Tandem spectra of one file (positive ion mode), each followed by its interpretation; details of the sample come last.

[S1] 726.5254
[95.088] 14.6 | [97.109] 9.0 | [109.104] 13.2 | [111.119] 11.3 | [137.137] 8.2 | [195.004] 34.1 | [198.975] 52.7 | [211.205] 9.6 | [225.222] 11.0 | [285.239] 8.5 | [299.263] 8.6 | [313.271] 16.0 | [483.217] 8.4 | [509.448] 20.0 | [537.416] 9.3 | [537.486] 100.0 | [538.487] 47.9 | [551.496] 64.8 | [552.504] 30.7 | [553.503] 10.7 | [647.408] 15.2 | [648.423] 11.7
Ion formula probably C37H77NO10P+. Eluted at 566 s.
Peak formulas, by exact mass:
- 225.222 = C15H29O+
- 211.205 = C14H27O+

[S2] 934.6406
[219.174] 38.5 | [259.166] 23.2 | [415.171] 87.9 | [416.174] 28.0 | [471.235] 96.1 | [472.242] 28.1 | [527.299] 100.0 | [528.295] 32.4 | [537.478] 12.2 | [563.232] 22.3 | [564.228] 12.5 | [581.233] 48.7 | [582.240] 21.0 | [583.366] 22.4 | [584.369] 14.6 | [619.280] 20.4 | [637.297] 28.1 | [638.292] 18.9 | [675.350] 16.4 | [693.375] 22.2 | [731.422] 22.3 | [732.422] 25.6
Ion formula probably C56H88NO10+. This scan alone may not settle the call. Eluted at 524 s.
Peak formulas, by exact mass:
- 637.297 = C36H45O10+
- 583.366 = C35H51O7+
- 582.240 = C31H36NO10+
- 528.295 = C30H42NO7+
- 527.299 = C31H43O7+
- 471.235 = C34H31O2+
- 415.171 = C30H23O2+
- 219.174 = C15H23O+

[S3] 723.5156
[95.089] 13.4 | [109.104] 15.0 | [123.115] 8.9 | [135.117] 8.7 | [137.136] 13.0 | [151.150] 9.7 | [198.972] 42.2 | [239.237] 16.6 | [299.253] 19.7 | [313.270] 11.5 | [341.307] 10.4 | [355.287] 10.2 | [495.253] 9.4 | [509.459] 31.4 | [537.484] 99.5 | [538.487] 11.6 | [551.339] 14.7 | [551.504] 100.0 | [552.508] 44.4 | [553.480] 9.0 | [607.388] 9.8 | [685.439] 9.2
Ion formula probably C38H76O10P+. Eluted at 556 s.
Peak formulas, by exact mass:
- 551.504 = C35H67O4+
- 551.339 = C27H52O9P+
- 509.459 = C32H61O4+
- 355.287 = C21H39O4+
- 341.307 = C21H41O3+
- 239.237 = C16H31O+
- 151.150 = C11H19+
- 135.117 = C10H15+

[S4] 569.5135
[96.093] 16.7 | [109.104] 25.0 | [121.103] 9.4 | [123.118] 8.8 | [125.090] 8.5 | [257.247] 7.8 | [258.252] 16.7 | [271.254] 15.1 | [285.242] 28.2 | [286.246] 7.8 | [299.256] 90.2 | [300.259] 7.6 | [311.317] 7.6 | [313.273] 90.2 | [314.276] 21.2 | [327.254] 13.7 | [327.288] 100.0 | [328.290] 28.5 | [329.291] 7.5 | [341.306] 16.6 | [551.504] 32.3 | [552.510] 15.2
Ion formula probably C35H69O5+. Eluted at 559 s.
Peak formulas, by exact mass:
- 551.504 = C35H67O4+ (loss of H2O)
- 341.306 = C21H41O3+
- 327.288 = C20H39O3+
- 327.254 = C19H35O4+
- 313.273 = C19H37O3+
- 299.256 = C18H35O3+
- 285.242 = C17H33O3+
- 257.247 = C16H33O2+
- 123.118 = C9H15+
- 121.103 = C9H13+

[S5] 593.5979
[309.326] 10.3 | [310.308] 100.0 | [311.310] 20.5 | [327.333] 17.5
The ion is C38H77N2O2+. This scan alone may not settle the call. Eluted at 575 s.

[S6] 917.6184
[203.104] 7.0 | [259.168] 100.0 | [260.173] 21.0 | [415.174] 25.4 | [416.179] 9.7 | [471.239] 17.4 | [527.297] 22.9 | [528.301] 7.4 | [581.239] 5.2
Likely CC(C)(C)c1cc(CCC(=O)OCC(CO)(COC(=O)CCc2cc(C(C)(C)C)c(O)c(C(C)(C)C)c2)COC(=O)CCc2cc(C(C)(C)C)c(O)c(C(C)(C)C)c2)cc(C(C)(C)C)c1O (C56H84O10, [M+H]+). Eluted at 525 s.
Possible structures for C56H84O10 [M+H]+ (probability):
- CC(C)(C)c1cc(CCC(=O)OCC(CO)(COC(=O)CCc2cc(C(C)(C)C)c(O)c(C(C)(C)C)c2)COC(=O)CCc2cc(C(C)(C)C)c(O)c(C(C)(C)C)c2)cc(C(C)(C)C)c1O 71%
- something else 29%
Peak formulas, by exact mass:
- 581.239 = C32H37O10+
- 527.297 = C31H43O7+
- 471.239 = C27H35O7+
- 415.174 = C23H27O7+
- 259.168 = C17H23O2+

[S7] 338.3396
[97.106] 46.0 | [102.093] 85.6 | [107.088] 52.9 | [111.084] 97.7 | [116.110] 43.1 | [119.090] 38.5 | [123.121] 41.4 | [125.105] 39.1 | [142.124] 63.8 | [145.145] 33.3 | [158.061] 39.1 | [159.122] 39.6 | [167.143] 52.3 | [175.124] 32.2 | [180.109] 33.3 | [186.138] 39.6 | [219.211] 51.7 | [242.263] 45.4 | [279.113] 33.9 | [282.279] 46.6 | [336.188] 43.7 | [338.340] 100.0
Ion formula probably C22H44NO+. This scan alone may not settle the call. Much of the strong signal is not assigned to this ion. Eluted at 537 s.

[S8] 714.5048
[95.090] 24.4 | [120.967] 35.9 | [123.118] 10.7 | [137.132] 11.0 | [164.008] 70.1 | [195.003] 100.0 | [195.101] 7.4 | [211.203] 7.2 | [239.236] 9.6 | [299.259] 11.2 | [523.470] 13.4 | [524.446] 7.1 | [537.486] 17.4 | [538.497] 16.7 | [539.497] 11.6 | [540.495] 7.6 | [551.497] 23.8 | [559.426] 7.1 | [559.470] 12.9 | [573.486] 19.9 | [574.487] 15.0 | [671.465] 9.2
A weak lead: PE 32:0, C37H74NO8P, [M+Na]+. Eluted at 569 s.
Peak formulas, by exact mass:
- 671.465 = C35H69NaO8P+ (loss of C2H5N)
- 573.486 = C35H66NaO4+
- 299.259 = C18H35O3+
- 239.236 = C16H31O+
- 195.003 = C3H9NaO6P+
- 164.008 = C2H8NNaO4P+
- 123.118 = C9H15+
- 120.967 = C2H2O4P+

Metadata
Organism or sample type: Bacillus subtilis
MS platform: maXis
Study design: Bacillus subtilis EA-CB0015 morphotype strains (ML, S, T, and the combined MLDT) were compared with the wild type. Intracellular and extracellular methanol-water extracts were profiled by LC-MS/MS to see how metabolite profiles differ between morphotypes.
Strain: EA-CB0015
Genotype: morphotype T
Project: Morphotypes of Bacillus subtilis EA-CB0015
